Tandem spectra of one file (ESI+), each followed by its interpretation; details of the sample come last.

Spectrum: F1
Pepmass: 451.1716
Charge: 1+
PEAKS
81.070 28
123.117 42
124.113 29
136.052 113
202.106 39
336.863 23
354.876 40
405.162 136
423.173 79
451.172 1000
Tentative composition C24H28NaO7+. This ion alone may not settle the call. Elutes at 5.8 min.

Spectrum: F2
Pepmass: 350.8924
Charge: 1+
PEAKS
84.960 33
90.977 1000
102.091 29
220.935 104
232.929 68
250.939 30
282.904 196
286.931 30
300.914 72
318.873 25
Reads as inorganic or metal-containing ion. Confidence 0.80. Elutes at 5.7 min.

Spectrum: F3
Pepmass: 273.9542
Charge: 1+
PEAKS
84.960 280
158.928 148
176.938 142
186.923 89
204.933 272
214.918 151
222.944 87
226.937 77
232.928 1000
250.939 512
Reads as inorganic or metal-containing ion. Confidence 0.80. Elutes at 5.7 min.

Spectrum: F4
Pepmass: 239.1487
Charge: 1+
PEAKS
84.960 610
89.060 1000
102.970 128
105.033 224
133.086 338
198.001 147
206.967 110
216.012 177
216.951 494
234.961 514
Likely pentaethylene glycol, OCCOCCOCCOCCOCCO (C10H22O6, [M+H]+). Some main peaks are unassigned, so the spectrum may be mixed. Elutes at 5.7 min.

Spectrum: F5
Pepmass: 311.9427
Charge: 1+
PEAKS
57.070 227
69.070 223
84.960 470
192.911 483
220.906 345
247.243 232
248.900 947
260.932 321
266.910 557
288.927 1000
Reads as inorganic or metal-containing ion. Confidence 0.80. Elutes at 5.7 min.

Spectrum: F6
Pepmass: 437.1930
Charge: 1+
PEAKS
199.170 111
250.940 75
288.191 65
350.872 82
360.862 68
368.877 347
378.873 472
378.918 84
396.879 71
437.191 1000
Tentative composition C24H30NaO6+. A better scan would help confirm this. Elutes at 5.8 min.

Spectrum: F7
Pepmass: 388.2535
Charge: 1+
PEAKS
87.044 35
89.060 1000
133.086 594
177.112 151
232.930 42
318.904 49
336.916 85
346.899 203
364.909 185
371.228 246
Likely Octaethylene glycol, OCCOCCOCCOCCOCCOCCOCCOCCO (C16H34O9, [M+NH4]+). Confidence 0.87. Elutes at 5.8 min.
Possible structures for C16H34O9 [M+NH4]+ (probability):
- Octaethylene glycol, OCCOCCOCCOCCOCCOCCOCCOCCO (87%)
- not listed (13%)
Peaks:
- 89.060: C4H9O2+
- 133.086: C6H13O3+
- 177.112: C8H17O4+
- 371.228: C16H35O9+

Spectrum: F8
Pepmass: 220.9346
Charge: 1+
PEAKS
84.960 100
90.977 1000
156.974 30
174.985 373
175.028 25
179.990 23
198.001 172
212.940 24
Reads as inorganic or metal-containing ion. A better scan would help confirm this. Confidence 0.78. Elutes at 5.6 min.

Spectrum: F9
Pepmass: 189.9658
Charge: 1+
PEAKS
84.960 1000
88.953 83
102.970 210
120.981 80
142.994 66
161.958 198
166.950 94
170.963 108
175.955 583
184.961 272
Reads as inorganic or metal-containing ion. Confidence 0.80. Elutes at 5.9 min.

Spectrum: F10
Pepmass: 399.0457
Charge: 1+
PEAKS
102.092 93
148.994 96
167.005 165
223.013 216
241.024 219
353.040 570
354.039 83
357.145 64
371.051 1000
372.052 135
Losses from the precursor: CO to 371.051, CH2O2 to 353.040, C6H8O6 to 223.013. Small ions: 102.092 C5H12NO+. Formula: undetermined. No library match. Elutes at 5.8 min.

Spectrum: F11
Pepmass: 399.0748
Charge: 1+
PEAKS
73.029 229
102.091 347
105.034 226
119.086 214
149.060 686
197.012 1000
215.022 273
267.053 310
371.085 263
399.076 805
Small ions: 119.086 C9H11+, 102.091 C5H12NO+, 73.029 C3H5O2+. Formula: undetermined. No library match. Elutes at 5.7 min.

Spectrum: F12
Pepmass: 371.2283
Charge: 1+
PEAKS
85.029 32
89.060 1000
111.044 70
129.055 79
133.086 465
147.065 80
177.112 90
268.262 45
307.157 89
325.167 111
Likely Octaethylene glycol, OCCOCCOCCOCCOCCOCCOCCOCCO (C16H34O9, [M+H]+). Likely class: Organooxygen compounds. Confidence 0.87. Elutes at 5.7 min.
Possible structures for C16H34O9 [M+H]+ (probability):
- Octaethylene glycol, OCCOCCOCCOCCOCCOCCOCCOCCO (87%)
- not listed (13%)
Peaks:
- 89.060: C4H9O2+
- 111.044: C6H7O2+
- 129.055: C6H9O3+
- 133.086: C6H13O3+
- 147.065: C6H11O4+
- 177.112: C8H17O4+

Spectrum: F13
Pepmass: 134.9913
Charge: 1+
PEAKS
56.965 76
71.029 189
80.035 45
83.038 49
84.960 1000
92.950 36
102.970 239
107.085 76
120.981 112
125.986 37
Reads as inorganic or metal-containing ion. Confidence 0.80. Elutes at 5.7 min.

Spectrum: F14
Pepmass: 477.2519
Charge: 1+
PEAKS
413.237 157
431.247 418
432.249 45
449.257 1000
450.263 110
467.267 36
Losses from the precursor: CO to 449.257, CH2O2 to 431.247, CH2O2 + H2O to 413.237. Tentative formulas, best first: C24H37N4O4S+, score 0.19. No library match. Elutes at 5.7 min.

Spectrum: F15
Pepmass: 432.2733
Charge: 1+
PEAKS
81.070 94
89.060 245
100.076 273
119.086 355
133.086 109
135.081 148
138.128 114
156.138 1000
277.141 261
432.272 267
Tentatively the lipid CAR 16:3;O (C23H39NO5, [M+Na]+). This ion alone may not settle the call. Confidence 0.54. Elutes at 5.7 min.
Peaks:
- 81.070: C6H9+
- 100.076: C5H10NO+
- 119.086: C9H11+
- 135.081: C9H11O+
- 138.128: C9H16N+
- 156.138: C9H18NO+
- 277.141: C14H22NaO4+
- 432.272: C23H39NNaO5+ (precursor)

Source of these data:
Mass spectrometer: Q Exactive
Study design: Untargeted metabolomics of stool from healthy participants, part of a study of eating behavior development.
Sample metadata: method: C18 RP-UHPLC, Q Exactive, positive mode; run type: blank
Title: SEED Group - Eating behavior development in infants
